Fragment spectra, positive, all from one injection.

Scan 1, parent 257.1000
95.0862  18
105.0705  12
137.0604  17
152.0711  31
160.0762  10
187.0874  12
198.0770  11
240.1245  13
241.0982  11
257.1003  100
Fragments with one fitting formula: 160.0762 C10H10NO+, 152.0711 C8H10NO2+, 105.0705 C8H9+, 95.0862 C7H11+. No formula scored well. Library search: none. It comes off at 6.7 min.

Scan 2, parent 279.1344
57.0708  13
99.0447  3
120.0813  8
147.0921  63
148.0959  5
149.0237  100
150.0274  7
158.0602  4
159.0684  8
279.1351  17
Tentatively alpha-ribazole, Cc1cc2ncn(C3OC(CO)C(O)C3O)c2cc1C (C14H18N2O4, [M+H]+). It comes off at 6.7 min.
Assigned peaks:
279.1351 = C14H19N2O4+ precursor
158.0602 = C10H8NO+
149.0237 = C8H5O3+
147.0921 = C9H11N2+
120.0813 = C8H10N+
57.0708 = C4H9+
Structure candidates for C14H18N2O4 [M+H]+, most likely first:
56% alpha-ribazole, Cc1cc2ncn(C3OC(CO)C(O)C3O)c2cc1C
44% none of these

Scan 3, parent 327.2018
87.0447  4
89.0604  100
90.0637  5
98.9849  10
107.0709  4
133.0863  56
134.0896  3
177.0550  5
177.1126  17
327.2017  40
[M+H]+ of C14H30O8, probably heptaethylene glycol, OCCOCCOCCOCCOCCOCCOCCO. Class: Organooxygen compounds. It comes off at 6.7 min.
Assigned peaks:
327.2017 = C14H31O8+ precursor
177.1126 = C8H17O4+ (piece *CCOCCOCCOCCO)
133.0863 = C6H13O3+ (piece *CCOCCOCCO)
89.0604 = C4H9O2+ (piece *CCOCCO)
Structure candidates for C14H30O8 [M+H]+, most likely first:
79% heptaethylene glycol, OCCOCCOCCOCCOCCOCCOCCO
21% none of these

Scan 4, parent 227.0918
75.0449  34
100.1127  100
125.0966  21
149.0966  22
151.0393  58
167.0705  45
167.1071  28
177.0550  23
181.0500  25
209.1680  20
Likely formula C11H14O5 ([M+H]+, ion C11H15O5+). It comes off at 6.7 min.
Assigned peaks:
181.0500 = C9H9O4+
177.0550 = C10H9O3+
167.0705 = C9H11O3+
151.0393 = C8H7O3+
149.0966 = C10H13O+
125.0966 = C8H13O+
75.0449 = C3H7O2+

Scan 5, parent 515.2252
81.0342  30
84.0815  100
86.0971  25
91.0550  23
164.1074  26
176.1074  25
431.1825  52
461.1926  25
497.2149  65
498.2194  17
Ranked ion formulas (unconfirmed): C23H35N2O11+ (85% of fragment height). The first would be C23H34N2O11 as [M+H]+. Assuming C23H35N2O11+: fragments: 497.2149 C23H33N2O10+, 431.1825 C22H27N2O7+, 176.1074 C11H14NO+, 164.1074 C10H14NO+, 91.0550 C7H7+, 86.0971 C5H12N+, 84.0815 C5H10N+, 81.0342 C5H5O+. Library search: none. It comes off at 6.7 min.

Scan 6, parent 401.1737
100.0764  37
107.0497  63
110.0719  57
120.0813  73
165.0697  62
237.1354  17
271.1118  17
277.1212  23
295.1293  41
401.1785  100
Fragments with one fitting formula: 120.0813 C8H10N+, 110.0719 C5H8N3+, 107.0497 C7H7O+, 100.0764 C5H10NO+. Often a marker: 120.0813 (phenylalanine immonium), 110.0719 (histidine immonium); isomers are possible. No formula scored well. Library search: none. It comes off at 6.7 min.

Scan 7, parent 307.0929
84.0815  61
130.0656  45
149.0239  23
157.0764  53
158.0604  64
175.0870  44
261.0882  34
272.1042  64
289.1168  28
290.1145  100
Likely formula C14H14N2O6 ([M+H]+, ion C14H15N2O6+). It comes off at 6.7 min.
Assigned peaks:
261.0882 = C13H13N2O4+
175.0870 = C10H11N2O+
158.0604 = C10H8NO+
157.0764 = C10H9N2+
149.0239 = C8H5O3+
130.0656 = C9H8N+
84.0815 = C5H10N+

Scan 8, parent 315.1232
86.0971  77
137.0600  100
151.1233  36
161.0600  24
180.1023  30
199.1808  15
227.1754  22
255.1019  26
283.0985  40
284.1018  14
Mass differences fit CH4O to 283.0985, C2H4O2 to 255.1019. Fragments with one fitting formula: 151.1233 C9H15N2+, 86.0971 C5H12N+. Often a marker: 86.0971 (leucine or isoleucine immonium); isomers are possible. No formula scored well. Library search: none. It comes off at 6.7 min.

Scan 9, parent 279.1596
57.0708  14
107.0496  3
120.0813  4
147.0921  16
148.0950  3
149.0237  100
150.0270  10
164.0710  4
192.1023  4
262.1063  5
Likely formula C16H22O4 ([M+H]+, ion C16H23O4+). Class: Benzene and substituted derivatives. It comes off at 6.7 min.
Assigned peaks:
149.0237 = C8H5O3+
57.0708 = C4H9+
Structure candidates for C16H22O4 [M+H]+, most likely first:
30% Dibutyl phthalate, CCCCOC(=O)c1ccccc1C(=O)OCCCC
9% Diisobutyl phthalate, CC(C)COC(=O)c1ccccc1C(=O)OCC(C)C
61% none of these

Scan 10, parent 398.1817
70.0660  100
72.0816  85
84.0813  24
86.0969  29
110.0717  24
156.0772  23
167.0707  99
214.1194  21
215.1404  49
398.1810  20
Fragments with one fitting formula: 156.0772 C6H10N3O2+, 110.0717 C5H8N3+, 86.0969 C5H12N+, 84.0813 C5H10N+, 72.0816 C4H10N+. Often a marker: 110.0717 (histidine immonium), 86.0969 (leucine or isoleucine immonium), 84.0813 (lysine or pipecolate immonium); isomers are possible. No formula scored well. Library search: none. It comes off at 6.7 min.

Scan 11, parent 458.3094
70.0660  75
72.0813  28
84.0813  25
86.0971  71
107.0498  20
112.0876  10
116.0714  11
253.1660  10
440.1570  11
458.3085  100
Fragments with one fitting formula: 116.0714 C5H10NO2+, 112.0876 C5H10N3+, 107.0498 C7H7O+, 86.0971 C5H12N+, 84.0813 C5H10N+, 72.0813 C4H10N+. Often a marker: 86.0971 (leucine or isoleucine immonium), 84.0813 (lysine or pipecolate immonium); isomers are possible. No formula scored well. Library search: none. It comes off at 6.7 min.

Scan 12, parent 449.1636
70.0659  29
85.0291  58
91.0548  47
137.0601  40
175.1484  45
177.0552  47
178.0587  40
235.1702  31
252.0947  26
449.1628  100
Fragments with one fitting formula: 91.0548 C7H7+, 85.0291 C4H5O2+, 70.0659 C4H8N+. Often a marker: 91.0548 (benzyl or tropylium), 70.0659 (proline immonium); isomers are possible. No formula scored well. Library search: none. It comes off at 6.7 min.

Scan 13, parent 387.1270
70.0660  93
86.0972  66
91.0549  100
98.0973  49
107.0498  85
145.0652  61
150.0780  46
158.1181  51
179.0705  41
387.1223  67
Fragments with one fitting formula: 158.1181 C8H16NO2+, 150.0780 C6H8N5+, 145.0652 C10H9O+, 107.0498 C7H7O+, 98.0973 C6H12N+, 91.0549 C7H7+, 86.0972 C5H12N+. Often a marker: 91.0549 (benzyl or tropylium), 86.0972 (leucine or isoleucine immonium); isomers are possible. No formula scored well. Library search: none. It comes off at 6.7 min.

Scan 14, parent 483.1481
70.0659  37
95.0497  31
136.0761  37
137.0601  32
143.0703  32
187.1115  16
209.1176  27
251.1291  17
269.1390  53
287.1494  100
Fragments with one fitting formula: 136.0761 C8H10NO+, 95.0497 C6H7O+, 70.0659 C4H8N+. Often a marker: 136.0761 (tyrosine immonium), 70.0659 (proline immonium); isomers are possible. No formula scored well. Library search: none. It comes off at 6.7 min.

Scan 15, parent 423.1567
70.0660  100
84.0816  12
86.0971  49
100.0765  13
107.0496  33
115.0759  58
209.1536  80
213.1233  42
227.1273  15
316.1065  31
Fragments with one fitting formula: 115.0759 C6H11O2+, 107.0496 C7H7O+, 100.0765 C5H10NO+, 86.0971 C5H12N+, 84.0816 C5H10N+. Often a marker: 86.0971 (leucine or isoleucine immonium); isomers are possible. No formula scored well. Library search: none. It comes off at 6.7 min.

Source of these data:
Organism: Cyrtopodium glutiniferum
MS platform: Q Exactive Plus
Preparation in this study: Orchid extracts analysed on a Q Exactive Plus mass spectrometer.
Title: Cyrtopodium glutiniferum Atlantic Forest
